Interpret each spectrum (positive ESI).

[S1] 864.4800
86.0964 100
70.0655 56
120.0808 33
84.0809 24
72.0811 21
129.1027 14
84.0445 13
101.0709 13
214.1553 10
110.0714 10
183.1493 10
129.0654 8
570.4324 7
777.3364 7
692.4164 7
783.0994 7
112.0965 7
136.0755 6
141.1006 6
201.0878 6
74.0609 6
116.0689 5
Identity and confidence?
Small ions: 136.0755 C8H10NO+, 129.1027 C6H13N2O+, 129.0654 C5H9N2O2+, 120.0808 C8H10N+, 110.0714 C5H8N3+, 101.0709 C4H9N2O+, 86.0964 C5H12N+, 84.0809 C5H10N+, 84.0445 C4H6NO+, 72.0811 C4H10N+, 70.0655 C4H8N+. Commonly read as 120.0808 (phenylalanine immonium), 86.0964 (leucine or isoleucine immonium), 84.0809 (lysine or pipecolate immonium), though other structures fit. RT = 3.9 min

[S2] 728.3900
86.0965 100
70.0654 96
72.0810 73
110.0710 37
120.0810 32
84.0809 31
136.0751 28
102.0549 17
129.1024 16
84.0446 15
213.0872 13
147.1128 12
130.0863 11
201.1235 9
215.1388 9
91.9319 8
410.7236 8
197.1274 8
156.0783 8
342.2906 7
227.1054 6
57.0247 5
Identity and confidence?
Small ions: 147.1128 C6H15N2O2+, 130.0863 C6H12NO2+, 129.1024 C6H13N2O+, 120.0810 C8H10N+, 110.0710 C5H8N3+, 102.0549 C4H8NO2+, 86.0965 C5H12N+, 84.0809 C5H10N+, 84.0446 C4H6NO+, 72.0810 C4H10N+, 70.0654 C4H8N+. Commonly read as 120.0810 (phenylalanine immonium), 110.0710 (histidine immonium), 86.0965 (leucine or isoleucine immonium), though other structures fit. RT = 3.1 min

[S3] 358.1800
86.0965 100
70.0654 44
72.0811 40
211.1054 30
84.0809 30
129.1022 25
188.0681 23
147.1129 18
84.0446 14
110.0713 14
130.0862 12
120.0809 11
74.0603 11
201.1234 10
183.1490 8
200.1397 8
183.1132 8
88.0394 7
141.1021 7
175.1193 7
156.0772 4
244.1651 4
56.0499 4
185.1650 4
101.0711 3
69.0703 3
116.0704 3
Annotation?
Small ions: 147.1129 C6H15N2O2+, 141.1021 C7H13N2O+, 130.0862 C6H12NO2+, 129.1022 C6H13N2O+, 120.0809 C8H10N+, 110.0713 C5H8N3+, 88.0394 C3H6NO2+, 86.0965 C5H12N+, 84.0809 C5H10N+, 84.0446 C4H6NO+, 74.0603 C3H8NO+, 72.0811 C4H10N+, 70.0654 C4H8N+. Commonly read as 86.0965 (leucine or isoleucine immonium), 84.0809 (lysine or pipecolate immonium), 70.0654 (proline immonium), though other structures fit. RT = 2.4 min

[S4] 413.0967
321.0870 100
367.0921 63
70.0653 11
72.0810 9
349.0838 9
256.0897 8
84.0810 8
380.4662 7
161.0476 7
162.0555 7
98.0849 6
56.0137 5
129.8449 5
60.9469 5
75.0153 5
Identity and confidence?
Losses from the precursor: CH2O2 to 367.0921. Formula candidates: C20H17N2O8+ 0.70. Top candidate: [M+H]+ of C20H16N2O8. Under C20H17N2O8+: peaks explained: 367.0921 C19H15N2O6+, 321.0870 C18H13N2O4+, 162.0555 C9H8NO2+, 70.0653 C4H8N+, 56.0137 C2H2NO+. RT = 1.2 min

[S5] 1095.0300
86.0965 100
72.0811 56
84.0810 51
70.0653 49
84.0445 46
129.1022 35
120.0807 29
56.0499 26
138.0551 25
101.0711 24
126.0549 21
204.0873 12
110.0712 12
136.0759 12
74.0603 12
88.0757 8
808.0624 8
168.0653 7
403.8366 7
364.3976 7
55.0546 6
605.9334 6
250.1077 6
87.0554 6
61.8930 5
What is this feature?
Small ions: 138.0551 C7H8NO2+, 136.0759 C8H10NO+, 129.1022 C6H13N2O+, 126.0549 C6H8NO2+, 120.0807 C8H10N+, 110.0712 C5H8N3+, 101.0711 C4H9N2O+, 88.0757 C4H10NO+, 87.0554 C3H7N2O+, 86.0965 C5H12N+, 84.0810 C5H10N+, 84.0445 C4H6NO+, 74.0603 C3H8NO+, 72.0811 C4H10N+, 70.0653 C4H8N+, 56.0499 C3H6N+, 55.0546 C4H7+. Commonly read as 120.0807 (phenylalanine immonium), 86.0965 (leucine or isoleucine immonium), 84.0810 (lysine or pipecolate immonium), though other structures fit. RT = 5.0 min

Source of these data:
Organism: Mus musculus
MS platform: Q Exactive
Study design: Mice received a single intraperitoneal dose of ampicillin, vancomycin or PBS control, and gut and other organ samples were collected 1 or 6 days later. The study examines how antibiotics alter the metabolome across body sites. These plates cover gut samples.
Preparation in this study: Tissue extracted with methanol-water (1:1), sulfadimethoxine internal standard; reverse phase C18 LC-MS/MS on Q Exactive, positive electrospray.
Extract: methanol-water (1:1)
Method: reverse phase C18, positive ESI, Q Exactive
Material: caecum
Study: ABX 3D Mouse Plates 1-16
